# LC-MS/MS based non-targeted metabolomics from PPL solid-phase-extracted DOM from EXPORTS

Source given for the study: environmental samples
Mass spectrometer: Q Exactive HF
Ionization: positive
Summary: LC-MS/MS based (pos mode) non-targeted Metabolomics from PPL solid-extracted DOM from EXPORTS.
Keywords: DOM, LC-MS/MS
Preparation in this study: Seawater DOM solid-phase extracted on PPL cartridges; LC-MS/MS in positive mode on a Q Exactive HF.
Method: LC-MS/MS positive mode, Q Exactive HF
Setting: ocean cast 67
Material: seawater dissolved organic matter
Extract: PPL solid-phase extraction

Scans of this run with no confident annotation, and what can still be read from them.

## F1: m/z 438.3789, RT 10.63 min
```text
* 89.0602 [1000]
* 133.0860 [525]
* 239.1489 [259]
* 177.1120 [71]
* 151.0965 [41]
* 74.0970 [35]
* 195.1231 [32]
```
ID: Likely formula C23H48O6 ([M+NH4]+, ion C23H52NO6+). Confidence 0.89.
Annotated peaks: 151.0965: C6H15O4+; 239.1489: C10H23O6+
Candidates for C23H48O6 [M+NH4]+, with the chance of each: 2-[2-[2-[2-(2-tridecoxyethoxy)ethoxy]ethoxy]ethoxy]ethanol, CCCCCCCCCCCCCOCCOCCOCCOCCOCCO: 0.20; CCCCCCCCCCCC(C)OCCOCCOCCOCCOCCO (in silico): 0.11; something else: 0.69

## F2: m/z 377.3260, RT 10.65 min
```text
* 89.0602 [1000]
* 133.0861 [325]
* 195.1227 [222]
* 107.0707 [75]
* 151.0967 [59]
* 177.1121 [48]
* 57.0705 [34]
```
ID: [M+H]+ of C21H44O5; a weak lead is 2-[2-[2-(2-tridecoxyethoxy)ethoxy]ethoxy]ethanol, CCCCCCCCCCCCCOCCOCCOCCOCCO or something close to it. Confidence 0.57.
Annotated peaks: 107.0707: C4H11O3+; 151.0967: C6H15O4+; 195.1227: C8H19O5+
Candidates for C21H44O5 [M+H]+, with the chance of each: 2-[2-[2-(2-tridecoxyethoxy)ethoxy]ethoxy]ethanol, CCCCCCCCCCCCCOCCOCCOCCOCCO: 0.57; something else: 0.43

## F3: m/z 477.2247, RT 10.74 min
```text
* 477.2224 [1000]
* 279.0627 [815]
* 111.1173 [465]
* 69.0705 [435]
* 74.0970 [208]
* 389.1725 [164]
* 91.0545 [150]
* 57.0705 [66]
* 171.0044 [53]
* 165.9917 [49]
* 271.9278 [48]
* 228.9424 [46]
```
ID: Fragments with one fitting formula: 111.1173 C8H15+, 91.0545 C7H7+, 74.0970 C4H12N+, 69.0705 C5H9+, 57.0705 C4H9+. Commonly read as 91.0545 (benzyl or tropylium), though other structures fit.

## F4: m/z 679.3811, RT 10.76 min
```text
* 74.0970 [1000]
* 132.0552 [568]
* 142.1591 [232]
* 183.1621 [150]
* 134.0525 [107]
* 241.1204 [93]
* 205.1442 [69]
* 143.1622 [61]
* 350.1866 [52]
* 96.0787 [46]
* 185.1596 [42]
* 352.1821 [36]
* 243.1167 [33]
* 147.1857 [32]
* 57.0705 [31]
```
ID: Fragments with one fitting formula: 142.1591 C9H20N+, 74.0970 C4H12N+.

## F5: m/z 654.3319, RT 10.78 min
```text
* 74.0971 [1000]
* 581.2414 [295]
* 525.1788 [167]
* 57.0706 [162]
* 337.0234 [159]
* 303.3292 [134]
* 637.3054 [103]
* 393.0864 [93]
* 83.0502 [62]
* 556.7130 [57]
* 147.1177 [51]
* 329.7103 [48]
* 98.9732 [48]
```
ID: Best ion formula, uncertain: C33H54NO8P2+. A better scan would help confirm this. Confidence 0.76.
Annotated peaks: 57.0706: C4H9+; 83.0502: C5H7O+; 147.1177: C11H15+; 393.0864: C15H23O8P2+; 637.3054: C33H51O8P2+ loss of NH3

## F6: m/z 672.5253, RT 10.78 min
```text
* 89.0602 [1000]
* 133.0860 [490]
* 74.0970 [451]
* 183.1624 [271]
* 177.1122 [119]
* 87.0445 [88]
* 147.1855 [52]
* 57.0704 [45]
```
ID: Best ion formula, uncertain: C34H74NO11+. Confidence 0.87.
Annotated peaks: 57.0704: C4H9+; 87.0445: C4H7O2+; 89.0602: C4H9O2+; 133.0860: C6H13O3+; 177.1122: C8H17O4+

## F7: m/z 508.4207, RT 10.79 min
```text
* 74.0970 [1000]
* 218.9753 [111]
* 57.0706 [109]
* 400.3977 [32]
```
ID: Best ion formula, uncertain: C30H55N2O4+. What was isolated is the M+1 isotope of that ion. Confidence 0.50.

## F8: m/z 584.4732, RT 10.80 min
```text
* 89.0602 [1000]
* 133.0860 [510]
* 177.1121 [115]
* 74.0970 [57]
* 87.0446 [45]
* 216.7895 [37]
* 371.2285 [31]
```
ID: [M+NH4]+ of C30H62O9; a weak lead is CCCCCCCCCCCCCCOCCOCCOCCOCCOCCOCCOCCOCCO or something close to it. Confidence 0.59.
Annotated peaks: 87.0446: C4H7O2+; 89.0602: C4H9O2+; 133.0860: C6H13O3+; 177.1121: C8H17O4+
Candidates for C30H62O9 [M+NH4]+, with the chance of each: CCCCCCCCCCCCCCOCCOCCOCCOCCOCCOCCOCCOCCO: 0.59; something else: 0.41

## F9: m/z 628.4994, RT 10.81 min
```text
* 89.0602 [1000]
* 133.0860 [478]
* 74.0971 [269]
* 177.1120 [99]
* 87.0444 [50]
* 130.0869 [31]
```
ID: Best ion formula, uncertain: C32H70NO10+. Class: Organooxygen compounds. Confidence 0.88.
Annotated peaks: 87.0444: C4H7O2+; 89.0602: C4H9O2+; 133.0860: C6H13O3+; 177.1120: C8H17O4+

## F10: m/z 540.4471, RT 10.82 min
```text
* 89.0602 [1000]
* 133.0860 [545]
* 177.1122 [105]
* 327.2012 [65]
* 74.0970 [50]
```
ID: [M+NH4]+ of C28H58O8; a weak lead is CCCCCCCCCCCCCCOCCOCCOCCOCCOCCOCCOCCO or something close to it. Class: Organooxygen compounds. Confidence 0.60.
Candidates for C28H58O8 [M+NH4]+, with the chance of each: CCCCCCCCCCCCCCOCCOCCOCCOCCOCCOCCOCCO: 0.60; something else: 0.40

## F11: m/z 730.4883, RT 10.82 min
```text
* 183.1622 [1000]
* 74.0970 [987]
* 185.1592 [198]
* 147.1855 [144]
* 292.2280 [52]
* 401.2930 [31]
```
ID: Tentative formulas, best first: C42H68NO9+, score 0.56. The first would be C42H67NO9 as [M+H]+. Assuming C42H68NO9+: peaks explained: 292.2280 C18H30NO2+, 74.0970 C4H12N+.

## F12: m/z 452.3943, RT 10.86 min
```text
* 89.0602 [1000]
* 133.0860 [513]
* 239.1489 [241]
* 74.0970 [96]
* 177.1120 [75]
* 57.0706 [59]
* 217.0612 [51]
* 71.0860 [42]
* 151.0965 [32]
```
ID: [M+NH4]+ of C24H50O6; probably CCCCCCCCCCCCCCOCCOCCOCCOCCOCCO or a near isomer. Class: Organooxygen compounds. Confidence 0.74.
Annotated peaks: 57.0706: C4H9+; 71.0860: C5H11+; 239.1489: C10H23O6+
Candidates for C24H50O6 [M+NH4]+, with the chance of each: CCCCCCCCCCCCCCOCCOCCOCCOCCOCCO: 0.74; something else: 0.26

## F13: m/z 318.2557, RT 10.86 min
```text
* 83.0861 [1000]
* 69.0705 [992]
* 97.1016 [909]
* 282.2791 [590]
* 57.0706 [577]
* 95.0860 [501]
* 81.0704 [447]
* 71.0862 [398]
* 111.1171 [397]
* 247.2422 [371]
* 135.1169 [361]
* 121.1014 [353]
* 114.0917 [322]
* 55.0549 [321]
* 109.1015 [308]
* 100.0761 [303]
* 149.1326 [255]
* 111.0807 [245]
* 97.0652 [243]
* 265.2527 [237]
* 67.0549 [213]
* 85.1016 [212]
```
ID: Precursor loses HCl to 282.2791. Fragments with one fitting formula: 149.1326 C11H17+, 135.1169 C10H15+, 121.1014 C9H13+, 114.0917 C6H12NO+, 111.1171 C8H15+, 111.0807 C7H11O+, 109.1015 C8H13+, 100.0761 C5H10NO+, 97.1016 C7H13+, 97.0652 C6H9O+, 95.0860 C7H11+, 85.1016 C6H13+, 83.0861 C6H11+, 81.0704 C6H9+, 71.0862 C5H11+, 69.0705 C5H9+, 67.0549 C5H7+.

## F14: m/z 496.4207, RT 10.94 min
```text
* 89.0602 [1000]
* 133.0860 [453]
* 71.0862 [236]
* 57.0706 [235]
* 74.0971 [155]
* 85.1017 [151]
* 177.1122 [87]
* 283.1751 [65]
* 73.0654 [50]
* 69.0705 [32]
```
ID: [M+NH4]+ of C26H54O7; a weak lead is 3,6,9,12,15,18-Hexaoxadotriacontan-1-ol, CCCCCCCCCCCCCCOCCOCCOCCOCCOCCOCCO or something close to it. Confidence 0.58.
Annotated peaks: 57.0706: C4H9+; 71.0862: C5H11+; 73.0654: C4H9O+; 85.1017: C6H13+; 283.1751: C12H27O7+
Candidates for C26H54O7 [M+NH4]+, with the chance of each: 3,6,9,12,15,18-Hexaoxadotriacontan-1-ol, CCCCCCCCCCCCCCOCCOCCOCCOCCOCCOCCO: 0.58; something else: 0.42

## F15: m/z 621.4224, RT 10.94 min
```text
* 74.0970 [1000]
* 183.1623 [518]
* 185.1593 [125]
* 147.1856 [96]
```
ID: Fragments with one fitting formula: 74.0970 C4H12N+. Tentative formulas, best first: C33H57N4O7+, score 0.08.
